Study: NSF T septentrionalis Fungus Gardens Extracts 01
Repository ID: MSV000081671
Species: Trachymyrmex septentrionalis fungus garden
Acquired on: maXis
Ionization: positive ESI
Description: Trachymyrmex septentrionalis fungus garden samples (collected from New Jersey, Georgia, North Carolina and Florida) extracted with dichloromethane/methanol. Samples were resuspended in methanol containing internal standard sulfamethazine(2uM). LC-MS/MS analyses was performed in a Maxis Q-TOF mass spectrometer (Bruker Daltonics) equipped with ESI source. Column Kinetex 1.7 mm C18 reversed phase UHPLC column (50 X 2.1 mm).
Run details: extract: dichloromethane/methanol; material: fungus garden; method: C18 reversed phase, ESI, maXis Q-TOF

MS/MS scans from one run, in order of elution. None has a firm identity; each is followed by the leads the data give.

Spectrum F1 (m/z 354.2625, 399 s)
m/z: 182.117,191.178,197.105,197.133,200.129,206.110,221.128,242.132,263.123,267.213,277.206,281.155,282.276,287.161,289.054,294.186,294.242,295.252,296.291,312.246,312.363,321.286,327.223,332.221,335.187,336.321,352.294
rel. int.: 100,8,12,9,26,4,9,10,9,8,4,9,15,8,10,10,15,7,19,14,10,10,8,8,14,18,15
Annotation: Best ion formula, uncertain: C20H36NO4+.

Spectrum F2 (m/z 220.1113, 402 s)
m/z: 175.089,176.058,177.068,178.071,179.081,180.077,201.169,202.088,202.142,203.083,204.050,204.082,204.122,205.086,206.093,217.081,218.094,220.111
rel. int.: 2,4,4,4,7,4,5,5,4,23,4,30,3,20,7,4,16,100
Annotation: Ion formula C16H14N+; adduct and structure open. This scan alone may not settle the call.

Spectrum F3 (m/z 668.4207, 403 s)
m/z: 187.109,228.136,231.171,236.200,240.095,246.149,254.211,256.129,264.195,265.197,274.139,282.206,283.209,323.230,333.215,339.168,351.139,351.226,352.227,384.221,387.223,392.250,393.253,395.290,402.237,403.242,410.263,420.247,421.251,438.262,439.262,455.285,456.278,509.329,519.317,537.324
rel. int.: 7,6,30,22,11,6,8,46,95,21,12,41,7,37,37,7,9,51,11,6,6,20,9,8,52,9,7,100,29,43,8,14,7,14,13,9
ann: -,-,C11H23N2O3+,C15H26NO+,-,C15H20NO2+,C15H28NO2+,C11H18N3O4+,C16H26NO2+,-,C11H20N3O5+,C16H28NO3+,-,-,-,-,C13H23N2O9+,-,-,-,C17H31N4O6+,C16H34N5O6+,-,C22H39N2O4+,C22H32N3O4+,-,C21H36N3O5+,-,-,C24H38O7+•,-,C22H39N4O6+,-,-,C27H43N4O6+ (loss of C6H15NO3),-
Annotation: [M+H]+ of C33H57N5O9; a weak lead is Stephensiolide F, CCCCCCC=CCCCC(=O)NC1C(=O)NC(CO)C(=O)NC(CO)C(=O)NC(C(C)C)C(=O)NC(C(C)CC)C(=O)OC1C or something close to it. Class: Peptidomimetics. Estimated probability 0.51.
Possible structures for C33H57N5O9 [M+H]+ (probability): Stephensiolide F, CCCCCCC=CCCCC(=O)NC1C(=O)NC(CO)C(=O)NC(CO)C(=O)NC(C(C)C)C(=O)NC(C(C)CC)C(=O)OC1C: 0.27; something else: 0.73

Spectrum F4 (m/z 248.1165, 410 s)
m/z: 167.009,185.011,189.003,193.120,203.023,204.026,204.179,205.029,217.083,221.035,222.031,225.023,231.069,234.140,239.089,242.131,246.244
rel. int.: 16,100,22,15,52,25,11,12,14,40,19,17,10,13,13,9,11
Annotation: Best ion formula, uncertain: C10H19ClN3O2+. This scan alone may not settle the call. Much of the strong signal is not assigned to this ion.

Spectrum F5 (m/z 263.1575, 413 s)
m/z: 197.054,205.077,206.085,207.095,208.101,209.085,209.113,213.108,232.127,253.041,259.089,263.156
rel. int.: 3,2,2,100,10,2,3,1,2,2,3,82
ann: -,-,-,C11H15N2S+ (loss of C4H8),-,-,-,-,-,-,-,precursor
Annotation: Best ion formula, uncertain: C15H23N2S+. Estimated probability 0.55.

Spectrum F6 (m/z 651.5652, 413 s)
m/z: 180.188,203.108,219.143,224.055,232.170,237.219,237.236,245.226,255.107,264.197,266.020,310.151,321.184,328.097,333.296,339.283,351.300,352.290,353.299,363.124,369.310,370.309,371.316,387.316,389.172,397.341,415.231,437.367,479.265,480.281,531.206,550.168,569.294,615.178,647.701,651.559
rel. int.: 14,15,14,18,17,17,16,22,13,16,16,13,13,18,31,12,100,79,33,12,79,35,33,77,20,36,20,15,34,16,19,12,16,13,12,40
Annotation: Ion formula C39H75N2O5+; adduct and structure open. This scan alone may not settle the call.

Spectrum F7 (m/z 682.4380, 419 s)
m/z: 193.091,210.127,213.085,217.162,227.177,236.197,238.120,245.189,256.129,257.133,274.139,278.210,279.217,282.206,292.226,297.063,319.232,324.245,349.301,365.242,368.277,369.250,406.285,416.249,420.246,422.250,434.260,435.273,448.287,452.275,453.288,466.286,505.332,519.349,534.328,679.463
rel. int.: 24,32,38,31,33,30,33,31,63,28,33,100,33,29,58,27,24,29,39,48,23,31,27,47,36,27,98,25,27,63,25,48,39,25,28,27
ann: -,C15H16N+,-,-,-,C10H26N3O3+,-,-,C11H18N3O4+,-,C11H20N3O5+,C17H28NO2+,-,C16H28NO3+,-,-,C14H31N4O4+,-,-,C20H33N2O4+,C16H38N3O6+,-,-,C18H34N5O6+,-,C18H36N3O8+,C18H36N5O7+,C25H39O6+,-,C23H38N3O6+,-,C19H40N5O8+,-,-,C27H44N5O6+ (loss of C7H16O3),-
Annotation: Best ion formula, uncertain: C34H60N5O9+. Estimated probability 0.57.
Possible structures for C34H59N5O9 [M+H]+ (probability): Stephensiolide H, CCCCCCCC=CCCCC(=O)NC1C(=O)NC(CO)C(=O)NC(CO)C(=O)NC(C(C)C)C(=O)NC(C(C)CC)C(=O)OC1C: 0.29; something else: 0.71

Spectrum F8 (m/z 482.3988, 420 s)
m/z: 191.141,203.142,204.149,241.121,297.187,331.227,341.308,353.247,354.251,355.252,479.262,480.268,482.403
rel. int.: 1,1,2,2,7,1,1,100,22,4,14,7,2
ann: -,-,-,-,-,-,-,C24H33O2+ (loss of C8H19N),-,-,-,-,precursor
Annotation: Best ion formula, uncertain: C32H52NO2+. Another ion of the same compound would help confirm this. Estimated probability 0.59.

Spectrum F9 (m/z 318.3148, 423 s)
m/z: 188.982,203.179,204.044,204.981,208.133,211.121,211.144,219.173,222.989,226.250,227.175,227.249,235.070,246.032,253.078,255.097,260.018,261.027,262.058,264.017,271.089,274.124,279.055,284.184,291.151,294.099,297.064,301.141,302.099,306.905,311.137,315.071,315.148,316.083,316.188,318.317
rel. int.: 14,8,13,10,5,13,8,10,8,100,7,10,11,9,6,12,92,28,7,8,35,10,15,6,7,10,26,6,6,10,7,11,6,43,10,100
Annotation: Best ion formula, uncertain: C22H40N+. Much of the strong signal is not assigned to this ion.

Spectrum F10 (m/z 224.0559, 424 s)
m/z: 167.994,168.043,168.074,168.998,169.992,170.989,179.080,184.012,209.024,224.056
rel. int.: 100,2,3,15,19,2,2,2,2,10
ann: C7H6NS2+ (loss of C4H8),-,-,-,-,-,-,-,-,precursor
Annotation: C11H14NS2+; most likely C11H13NS2 as [M+H]+. No structure assigned. Class: Benzothiazoles. This scan alone may not settle the call. Estimated probability 0.89.
Possible structures for C11H13NS2 [M+H]+ (probability): 2-tert-butylsulfanyl-1,3-benzothiazole, CC(C)(C)Sc1nc2ccccc2s1: 0.17; Butylcaptax, CCCCSc1nc2ccccc2s1: 0.05; 2-butan-2-ylsulfanyl-1,3-benzothiazole, CCC(C)Sc1nc2ccccc2s1: 0.03; something else: 0.75

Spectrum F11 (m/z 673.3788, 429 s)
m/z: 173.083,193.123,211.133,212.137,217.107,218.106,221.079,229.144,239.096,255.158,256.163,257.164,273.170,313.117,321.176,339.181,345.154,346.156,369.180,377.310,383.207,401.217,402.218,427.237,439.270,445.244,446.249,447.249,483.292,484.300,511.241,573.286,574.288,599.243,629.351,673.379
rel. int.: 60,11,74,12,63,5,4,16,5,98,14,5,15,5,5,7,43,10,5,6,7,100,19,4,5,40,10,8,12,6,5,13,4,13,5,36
ann: -,C12H17O2+,C12H19O3+,-,C10H17O5+,-,-,C12H21O4+,-,C14H23O4+,-,-,C14H25O5+,-,-,C18H27O6+,C16H25O8+,-,-,-,C20H31O7+,C20H33O8+,-,-,C24H39O7+,C22H37O9+,-,-,-,-,-,-,-,-,C32H53O12+ (loss of C2H4O),precursor
Annotation: Best ion formula, uncertain: C34H57O13+. Another ion of the same compound would help confirm this. Estimated probability 0.55.

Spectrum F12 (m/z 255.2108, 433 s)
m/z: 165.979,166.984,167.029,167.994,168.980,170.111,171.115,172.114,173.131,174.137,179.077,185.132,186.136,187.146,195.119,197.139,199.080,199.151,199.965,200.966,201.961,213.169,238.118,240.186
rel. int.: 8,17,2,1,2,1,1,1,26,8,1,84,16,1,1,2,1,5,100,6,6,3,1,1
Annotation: Best ion formula, uncertain: C19H27+. May be an in-source fragment. Much of the strong signal is not assigned to this ion.

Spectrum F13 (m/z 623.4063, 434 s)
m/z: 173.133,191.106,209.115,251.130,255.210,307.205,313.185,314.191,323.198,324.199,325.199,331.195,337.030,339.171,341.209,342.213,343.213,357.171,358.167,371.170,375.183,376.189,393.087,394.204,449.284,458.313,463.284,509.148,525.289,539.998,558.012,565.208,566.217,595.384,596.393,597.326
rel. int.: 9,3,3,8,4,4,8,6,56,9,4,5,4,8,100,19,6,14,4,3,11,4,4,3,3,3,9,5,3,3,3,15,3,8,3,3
ann: -,-,-,-,C19H27+,-,-,-,C20H28NaO2+,-,-,-,-,C23H24NaO+,C20H30NaO3+,-,-,-,-,-,-,-,-,-,-,-,-,-,-,-,-,-,-,-,-,-
Annotation: Ion formula C40H56NaO4+; adduct and structure open. This scan alone may not settle the call. Estimated probability 0.93.

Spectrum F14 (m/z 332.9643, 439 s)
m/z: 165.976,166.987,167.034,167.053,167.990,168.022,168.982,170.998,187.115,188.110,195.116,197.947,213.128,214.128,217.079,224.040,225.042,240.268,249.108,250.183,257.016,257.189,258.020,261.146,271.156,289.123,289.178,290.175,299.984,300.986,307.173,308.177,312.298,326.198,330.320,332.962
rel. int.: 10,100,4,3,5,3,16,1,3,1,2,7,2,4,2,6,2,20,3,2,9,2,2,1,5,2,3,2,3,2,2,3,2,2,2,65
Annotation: Likely inorganic or metal-containing ion. Estimated probability 0.80.

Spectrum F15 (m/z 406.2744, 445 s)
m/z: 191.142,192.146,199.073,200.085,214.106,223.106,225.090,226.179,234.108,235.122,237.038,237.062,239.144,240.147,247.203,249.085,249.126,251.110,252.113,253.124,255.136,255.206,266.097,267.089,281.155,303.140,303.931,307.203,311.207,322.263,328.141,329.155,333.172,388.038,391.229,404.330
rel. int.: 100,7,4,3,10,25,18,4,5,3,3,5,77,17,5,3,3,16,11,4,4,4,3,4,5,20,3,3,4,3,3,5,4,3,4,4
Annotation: Best ion formula, uncertain: C27H36NO2+. This scan alone may not settle the call.

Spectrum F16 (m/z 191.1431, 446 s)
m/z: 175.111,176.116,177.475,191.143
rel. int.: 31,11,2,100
ann: C12H15O+ (loss of CH4),-,-,precursor
Annotation: C13H19O+; most likely C13H18O as [M+H]+. No structure assigned. Estimated probability 0.75.
